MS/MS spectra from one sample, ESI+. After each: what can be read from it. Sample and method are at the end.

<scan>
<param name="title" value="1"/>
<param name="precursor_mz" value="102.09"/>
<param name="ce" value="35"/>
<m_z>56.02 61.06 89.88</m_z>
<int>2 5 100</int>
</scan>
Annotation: Ion formula probably C5H12NO+. A better scan would help confirm this. It comes off at 32.1 min.

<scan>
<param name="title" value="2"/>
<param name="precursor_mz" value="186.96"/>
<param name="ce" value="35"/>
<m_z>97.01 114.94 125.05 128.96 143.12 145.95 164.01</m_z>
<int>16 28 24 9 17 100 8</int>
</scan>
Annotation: Reads as inorganic or metal-containing ion. A better scan would help confirm this. (p = 0.78). It comes off at 32.1 min.

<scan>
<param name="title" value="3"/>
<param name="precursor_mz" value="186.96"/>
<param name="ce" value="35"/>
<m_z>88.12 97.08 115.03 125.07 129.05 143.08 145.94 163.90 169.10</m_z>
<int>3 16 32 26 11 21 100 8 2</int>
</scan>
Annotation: Reads as inorganic or metal-containing ion. A better scan would help confirm this. (p = 0.78). It comes off at 32.2 min.

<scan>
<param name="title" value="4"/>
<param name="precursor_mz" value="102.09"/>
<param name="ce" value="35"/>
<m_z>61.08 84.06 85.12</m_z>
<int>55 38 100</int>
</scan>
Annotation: Ion formula probably C5H12NO+. A better scan would help confirm this. It comes off at 32.2 min.

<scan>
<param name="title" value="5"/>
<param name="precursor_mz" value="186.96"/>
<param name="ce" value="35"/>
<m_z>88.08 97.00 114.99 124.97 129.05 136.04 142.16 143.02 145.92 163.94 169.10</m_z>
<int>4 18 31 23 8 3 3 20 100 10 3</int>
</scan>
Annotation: Reads as inorganic or metal-containing ion. A better scan would help confirm this. (p = 0.78). It comes off at 32.2 min.

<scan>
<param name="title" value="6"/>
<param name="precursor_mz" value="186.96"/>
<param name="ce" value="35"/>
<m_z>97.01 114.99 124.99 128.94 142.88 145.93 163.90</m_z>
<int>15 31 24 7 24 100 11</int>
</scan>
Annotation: Reads as inorganic or metal-containing ion. (p = 0.65). It comes off at 32.3 min.

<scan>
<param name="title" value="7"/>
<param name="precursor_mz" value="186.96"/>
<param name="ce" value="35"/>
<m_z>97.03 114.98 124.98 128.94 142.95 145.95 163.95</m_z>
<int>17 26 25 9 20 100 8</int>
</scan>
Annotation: Reads as inorganic or metal-containing ion. (p = 0.65). It comes off at 32.5 min.

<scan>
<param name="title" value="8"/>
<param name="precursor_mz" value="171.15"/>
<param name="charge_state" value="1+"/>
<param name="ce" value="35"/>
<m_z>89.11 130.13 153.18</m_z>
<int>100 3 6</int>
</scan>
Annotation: Ion formula probably C9H19N2O+. (p = 0.64). It comes off at 32.6 min.

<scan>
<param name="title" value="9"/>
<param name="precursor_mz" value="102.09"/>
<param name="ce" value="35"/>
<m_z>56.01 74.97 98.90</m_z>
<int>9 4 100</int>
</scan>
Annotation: Ion formula probably C5H12NO+. It comes off at 33.0 min.

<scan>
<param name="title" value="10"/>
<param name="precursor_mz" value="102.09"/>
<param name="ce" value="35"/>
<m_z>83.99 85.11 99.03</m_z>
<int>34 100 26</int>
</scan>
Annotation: Ion formula probably C5H12NO+. It comes off at 33.1 min.

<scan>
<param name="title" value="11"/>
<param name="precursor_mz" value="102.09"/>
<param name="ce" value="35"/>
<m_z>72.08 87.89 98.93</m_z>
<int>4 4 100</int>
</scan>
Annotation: Composition C5H12NO+; not identified further. A better scan would help confirm this. It comes off at 33.1 min.

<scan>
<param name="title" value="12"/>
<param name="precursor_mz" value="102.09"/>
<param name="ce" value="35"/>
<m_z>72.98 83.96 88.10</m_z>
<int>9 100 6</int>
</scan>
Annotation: Ion formula probably C5H12NO+. A better scan would help confirm this. It comes off at 33.2 min.

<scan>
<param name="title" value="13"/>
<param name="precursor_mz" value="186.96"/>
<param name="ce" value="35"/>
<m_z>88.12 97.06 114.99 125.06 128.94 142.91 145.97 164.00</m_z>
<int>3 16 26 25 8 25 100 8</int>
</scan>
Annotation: Reads as inorganic or metal-containing ion. A better scan would help confirm this. (p = 0.78). It comes off at 33.2 min.

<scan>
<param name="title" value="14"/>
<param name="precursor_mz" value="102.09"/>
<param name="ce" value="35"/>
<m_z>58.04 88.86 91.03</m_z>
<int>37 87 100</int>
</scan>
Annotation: Ion formula probably C5H12NO+. A better scan would help confirm this. It comes off at 33.2 min.

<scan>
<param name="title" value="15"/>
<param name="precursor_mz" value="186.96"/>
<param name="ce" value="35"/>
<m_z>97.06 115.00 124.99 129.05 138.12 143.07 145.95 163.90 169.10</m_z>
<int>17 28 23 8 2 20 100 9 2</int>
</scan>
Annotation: Reads as inorganic or metal-containing ion. A better scan would help confirm this. (p = 0.78). It comes off at 33.2 min.

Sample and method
Listed for the study as a whole: Physcomitrium patens, blank sample
Instrument: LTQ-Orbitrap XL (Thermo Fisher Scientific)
Sample: tissue: gametophore; treatment: control; organism: Physcomitrium patens; strain: Gransden
Study: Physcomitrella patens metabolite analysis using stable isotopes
